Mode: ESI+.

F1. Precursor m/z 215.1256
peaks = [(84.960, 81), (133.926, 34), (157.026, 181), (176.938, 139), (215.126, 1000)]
Reads as inorganic or metal-containing ion. This scan alone may not settle the call. RT = 121 s

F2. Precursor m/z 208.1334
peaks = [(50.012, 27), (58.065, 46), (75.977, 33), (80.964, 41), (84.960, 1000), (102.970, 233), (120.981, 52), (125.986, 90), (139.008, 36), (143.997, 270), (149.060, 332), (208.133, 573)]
Best ion formula, uncertain: C12H18NO2+. Much of the strong signal is not assigned to this ion. RT = 121 s

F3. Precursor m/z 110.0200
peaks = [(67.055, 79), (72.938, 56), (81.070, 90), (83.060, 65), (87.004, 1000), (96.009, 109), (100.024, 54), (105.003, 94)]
Likely magnesium adduct ion: MgC2H4N3O+. RT = 120 s

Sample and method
Species: Homo sapiens
Acquired on: Q Exactive
Study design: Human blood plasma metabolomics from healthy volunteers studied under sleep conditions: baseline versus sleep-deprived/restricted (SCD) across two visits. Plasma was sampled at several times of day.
This injection: time: Visit2; extract: methanol-water (4:1); material: blood plasma; sampling clock time: 5:20; method: C18 positive mode Q Exactive; clinical group: sleep deprivation
Study: ONR Primary - Human-Plasma
